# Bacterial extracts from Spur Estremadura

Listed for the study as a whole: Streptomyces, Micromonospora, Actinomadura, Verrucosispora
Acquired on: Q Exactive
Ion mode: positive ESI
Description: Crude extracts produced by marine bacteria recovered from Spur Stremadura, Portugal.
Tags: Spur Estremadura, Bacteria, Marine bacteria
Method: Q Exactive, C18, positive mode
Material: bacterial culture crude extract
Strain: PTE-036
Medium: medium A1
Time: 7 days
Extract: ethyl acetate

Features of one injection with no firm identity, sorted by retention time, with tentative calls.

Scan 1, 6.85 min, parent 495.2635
91.055 14 C7H7+
105.034 7 C7H5O+
105.070 7 C8H9+
117.070 9 C9H9+
128.050 6 C9H6N+
130.065 13 C9H8N+
132.044 7 C8H6NO+
136.039 5 C7H6NO2+
142.065 8 C10H8N+
144.081 5 C10H10N+
150.055 6 C8H8NO2+
154.065 19 C11H8N+
156.044 27 C10H6NO+
158.060 6 C10H8NO+
168.081 22 C12H10N+
170.060 4 C11H8NO+
230.096 29 C17H12N+
232.112 5 C17H14N+
237.086 5
238.090 5
242.096 6 C18H12N+
244.112 13 C18H14N+
246.128 53 C18H16N+
248.107 54 C17H14NO+
252.174 17 C18H22N+
256.112 100 C19H14N+
270.128 4 C20H16N+
328.206 6 C24H26N+
330.221 22 C24H28N+
340.206 71 C25H26N+
358.216 71 C25H28NO+
495.262 5 C32H35N2O3+ (precursor)
Best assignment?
Ion C32H35N2O3+, likely [M+H]+ of C32H34N2O3; structure open. (p = 0.78)

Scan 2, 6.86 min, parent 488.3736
81.070 10 C6H9+
91.055 12 C7H7+
95.013 5 C5H3O2+
95.086 8 C7H11+
105.034 5 C7H5O+
105.070 10 C8H9+
107.050 9 C7H7O+
109.101 11 C8H13+
117.070 10 C9H9+
121.029 100 C7H5O2+
123.044 29 C7H7O2+
123.117 13 C9H15+
129.070 9 C10H9+
141.070 7 C11H9+
143.086 6 C11H11+
151.039 41 C8H7O3+
155.086 6 C12H11+
161.132 7 C12H17+
163.039 16 C9H7O3+
167.085 11 C13H11+
181.101 9 C14H13+
199.149 6 C15H19+
217.159 6 C15H21O+
229.158 9 C16H21O+
251.179 19 C19H23+
279.174 14
297.186 15
305.191 5
323.201 6
351.195 16
361.287 10
379.301 8 C27H39O+
389.284 12 C28H37O+ loss of C2H13NO3
407.295 43 C28H39O2+ loss of C2H11NO2
425.304 18 C28H41O3+ loss of C2H9NO
488.380 9
What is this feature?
Ion formula probably C30H50NO4+. (p = 0.87)

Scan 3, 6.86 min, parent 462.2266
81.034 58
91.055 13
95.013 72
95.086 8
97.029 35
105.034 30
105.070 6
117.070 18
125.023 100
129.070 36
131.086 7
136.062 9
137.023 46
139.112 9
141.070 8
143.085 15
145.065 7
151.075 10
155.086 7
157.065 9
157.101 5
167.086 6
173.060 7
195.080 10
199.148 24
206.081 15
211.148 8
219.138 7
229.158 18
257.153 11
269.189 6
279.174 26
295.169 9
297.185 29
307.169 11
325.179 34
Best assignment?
Formula candidates: C20H36N3O7S+ 0.36; C28H32NO5+ 0.28. Small ions: 157.101 C12H13+, 155.086 C12H11+, 143.085 C11H11+, 141.070 C11H9+, 139.112 C9H15O+, 136.062 C5H6N5+, 131.086 C10H11+, 129.070 C10H9+, 125.023 C6H5O3+, 117.070 C9H9+, 105.070 C8H9+, 97.029 C5H5O2+, 95.086 C7H11+, 95.013 C5H3O2+, 91.055 C7H7+, 81.034 C5H5O+.

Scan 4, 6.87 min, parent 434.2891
81.034 21 C5H5O+
81.071 18 C6H9+
85.102 22 C6H13+
91.055 44 C7H7+
95.086 18 C7H11+
105.034 43 C7H5O+
105.070 27 C8H9+
109.102 20 C8H13+
111.045 17 C6H7O2+
117.070 24 C9H9+
120.045 57 C7H6NO+
129.070 38 C10H9+
131.086 16 C10H11+
132.044 17 C8H6NO+
138.055 25 C7H8NO2+
143.086 15 C11H11+
148.039 27 C8H6NO2+
149.023 65 C8H5O3+
150.027 23
150.055 14 C8H8NO2+
158.060 19 C10H8NO+
167.086 32 C13H11+
181.102 15 C14H13+
195.081 21 C14H11O+
203.180 23 C15H23+
244.169 27 C16H22NO+
262.180 18 C16H24NO2+
284.165 23
356.200 22
358.178 15
360.195 53 C21H28O5+•
374.213 36
376.190 17
398.213 54
416.221 100
434.284 17
Best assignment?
Ion formula probably C25H40NO5+. (p = 0.68)

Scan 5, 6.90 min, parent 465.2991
95.013 4 C5H3O2+
105.034 4 C7H5O+
119.011 7 C5H4NaO2+
149.023 1 C8H5O3+
160.076 2
206.081 11
215.144 1 C15H19O+
248.138 24
338.186 1
420.217 3
421.308 1 C27H42NaO2+ loss of CO2
447.289 1 C28H40NaO3+ loss of H2O
465.297 100 C28H42NaO4+ (precursor)
Which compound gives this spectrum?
Ion formula probably C28H42NaO4+. Another ion of the same compound would help confirm this. (p = 0.82)

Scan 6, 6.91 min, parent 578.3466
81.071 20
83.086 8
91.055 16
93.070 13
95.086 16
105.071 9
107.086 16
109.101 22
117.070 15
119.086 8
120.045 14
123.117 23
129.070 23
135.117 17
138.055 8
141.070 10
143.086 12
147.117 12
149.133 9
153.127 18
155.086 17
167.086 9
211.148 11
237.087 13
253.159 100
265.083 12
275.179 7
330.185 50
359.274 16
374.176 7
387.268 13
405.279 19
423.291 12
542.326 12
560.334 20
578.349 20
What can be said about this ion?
Formula candidates: C35H48NO6+ 0.83. Under C35H48NO6+: peaks explained: 542.326 C35H44NO4+, 423.291 C28H39O3+, 405.279 C28H37O2+, 387.268 C28H35O+, 374.176 C24H24NO3+, 359.274 C27H35+, 330.185 C23H24NO+, 275.179 C21H23+, 253.159 C18H21O+, 211.148 C16H19+, 167.086 C13H11+, 155.086 C12H11+, 153.127 C10H17O+, 149.133 C11H17+, 147.117 C11H15+, 143.086 C11H11+, 141.070 C11H9+, 138.055 C7H8NO2+, 135.117 C10H15+, 129.070 C10H9+, 123.117 C9H15+, 120.045 C7H6NO+, 119.086 C9H11+, 117.070 C9H9+, 109.101 C8H13+, 107.086 C8H11+, 105.071 C8H9+, 95.086 C7H11+, 93.070 C7H9+, 91.055 C7H7+, 83.086 C6H11+, 81.071 C6H9+. Precursor loses 2 H2O to 542.326.

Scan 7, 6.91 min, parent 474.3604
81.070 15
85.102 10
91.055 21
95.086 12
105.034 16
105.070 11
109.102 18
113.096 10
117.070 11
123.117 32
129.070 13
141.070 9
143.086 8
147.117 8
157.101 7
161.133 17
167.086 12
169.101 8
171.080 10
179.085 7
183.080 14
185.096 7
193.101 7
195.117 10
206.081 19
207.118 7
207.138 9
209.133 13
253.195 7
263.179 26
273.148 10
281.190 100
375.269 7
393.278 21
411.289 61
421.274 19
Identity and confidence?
Small ions: 169.101 C13H13+, 161.133 C12H17+, 157.101 C12H13+, 147.117 C11H15+, 143.086 C11H11+, 141.070 C11H9+, 129.070 C10H9+, 123.117 C9H15+, 117.070 C9H9+, 113.096 C7H13O+, 109.102 C8H13+, 105.070 C8H9+, 95.086 C7H11+, 91.055 C7H7+, 85.102 C6H13+, 81.070 C6H9+. Often a marker: 91.055 (benzyl or tropylium); isomers are possible.

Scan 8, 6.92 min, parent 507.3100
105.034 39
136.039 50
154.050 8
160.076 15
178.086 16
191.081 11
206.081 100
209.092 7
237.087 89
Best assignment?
Formula candidates: C24H47N2O7S+ 0.21. Small ions: 154.050 C7H8NO3+.

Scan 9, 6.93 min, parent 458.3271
81.070 25 C6H9+
91.055 27 C7H7+
95.086 21 C7H11+
105.070 9 C8H9+
107.086 13 C8H11+
109.101 35 C8H13+
113.096 11 C7H13O+
117.070 11 C9H9+
123.117 82 C9H15+
129.070 15 C10H9+
133.101 15 C10H13+
151.112 18 C10H15O+
155.085 10 C12H11+
167.085 12 C13H11+
169.122 12 C10H17O2+
179.086 10 C14H11+
181.101 13 C14H13+
183.080 14 C13H11O+
195.080 12 C14H11O+
195.117 11 C15H15+
199.075 14 C13H11O2+
205.101 11 C16H13+
221.096 10 C16H13O+
223.112 13 C16H15O+
225.147 11
253.159 10 C18H21O+
277.158 18
279.174 9
295.169 67
313.179 43 C20H25O3+
377.284 23 C27H37O+ loss of CH7NO3
387.269 14 C28H35O+ loss of H9NO3
395.294 80 C27H39O2+ loss of CH5NO2
405.279 100 C28H37O2+ loss of 2 H2O + NH3
423.289 94 C28H39O3+ loss of H2O + NH3
441.299 12 C28H41O4+ loss of NH3
What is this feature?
Ion formula probably C28H44NO4+. (p = 0.83)

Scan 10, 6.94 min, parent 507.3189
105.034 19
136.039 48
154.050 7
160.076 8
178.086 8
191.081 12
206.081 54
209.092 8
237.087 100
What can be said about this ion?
Formula candidates: C24H48N2O7P+ 0.10. Small ions: 154.050 C7H8NO3+.

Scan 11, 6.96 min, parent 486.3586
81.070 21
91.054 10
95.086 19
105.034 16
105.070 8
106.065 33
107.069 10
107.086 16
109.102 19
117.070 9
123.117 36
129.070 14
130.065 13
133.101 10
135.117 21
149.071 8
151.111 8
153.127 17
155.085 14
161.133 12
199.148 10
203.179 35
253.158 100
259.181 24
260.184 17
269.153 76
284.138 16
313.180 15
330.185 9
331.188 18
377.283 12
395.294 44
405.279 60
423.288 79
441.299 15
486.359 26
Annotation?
Formula candidates: C30H48NO4+ 0.64. Under C30H48NO4+: assigned ions: 441.299 C28H41O4+, 423.288 C28H39O3+, 405.279 C28H37O2+, 395.294 C27H39O2+, 377.283 C27H37O+, 313.180 C20H25O3+, 269.153 C18H21O2+, 253.158 C18H21O+, 203.179 C15H23+, 199.148 C15H19+, 161.133 C12H17+, 155.085 C12H11+, 153.127 C10H17O+, 151.111 C10H15O+, 135.117 C10H15+, 133.101 C10H13+, 130.065 C9H8N+, 129.070 C10H9+, 123.117 C9H15+, 117.070 C9H9+, 109.102 C8H13+, 107.086 C8H11+, 106.065 C7H8N+, 105.070 C8H9+, 105.034 C7H5O+, 95.086 C7H11+, 91.054 C7H7+, 81.070 C6H9+.

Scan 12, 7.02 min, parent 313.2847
81.071 3 C6H9+
85.065 8 C5H9O+
95.086 4 C7H11+
114.128 6 C7H16N+
128.143 86 C8H18N+
154.123 5 C9H16NO+
171.149 16 C9H19N2O+
238.253 7 C16H32N+ loss of C2H5NO2
253.253 4 C17H33O+ loss of CH4N2O
281.259 78 C17H33N2O+ loss of CH4O
313.285 100 C18H37N2O2+ (precursor)
Best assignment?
Ion C18H37N2O2+, likely [M+H]+ of C18H36N2O2; structure open. (p = 0.72)

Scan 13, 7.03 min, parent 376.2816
95.086 8 C7H11+
109.101 7 C8H13+
147.117 4 C11H15+
161.132 8 C12H17+
203.179 100 C15H23+
335.267 13
Identity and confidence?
Ion formula probably C21H39NNaO3+. Another ion of the same compound would help confirm this. (p = 0.88)

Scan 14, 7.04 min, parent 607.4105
117.070 6 C9H9+
129.070 5 C10H9+
318.185 6 C22H24NO+
336.195 17 C22H26NO2+
358.179 7
482.341 5 C34H44NO+
484.321 13
502.331 14 C33H44NO3+
526.332 23 C35H44NO3+ loss of C2H11NO2
544.342 64 C35H46NO4+ loss of C2H9NO
562.352 100 C35H48NO5+ loss of C2H7N
Best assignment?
Ion formula probably C37H55N2O5+. (p = 0.80)

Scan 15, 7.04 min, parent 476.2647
105.034 43 C7H5O+
136.062 17
160.076 27 C10H10NO+
178.086 10 C10H12NO2+
206.081 100 C11H12NO3+
435.248 4
458.307 4
What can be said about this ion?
[M+H]+ of C26H37NO7; a weak lead is Neoantimycin B, CCCCCCC1C(=O)OC(C)C(NC(=O)c2ccccc2)C(=O)OC(C)C1OC(=O)C(C)C or something close to it. Likely class: Carboxylic acids and derivatives. (p = 0.51).
Possible structures for C26H37NO7 [M+H]+ (probability): Neoantimycin B, CCCCCCC1C(=O)OC(C)C(NC(=O)c2ccccc2)C(=O)OC(C)C1OC(=O)C(C)C (0.39); other (0.61)

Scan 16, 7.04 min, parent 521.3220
105.034 17 C7H5O+
136.039 47 C7H6NO2+
154.050 8 C7H8NO3+
160.076 6 C10H10NO+
178.086 8 C10H12NO2+
191.081 13 C10H11N2O2+
206.081 45 C11H12NO3+
209.092 9 C10H13N2O3+
237.087 100 C11H13N2O4+
Annotation?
Composition C28H45N2O7+; not identified further. This scan alone may not settle the call. (p = 0.95)
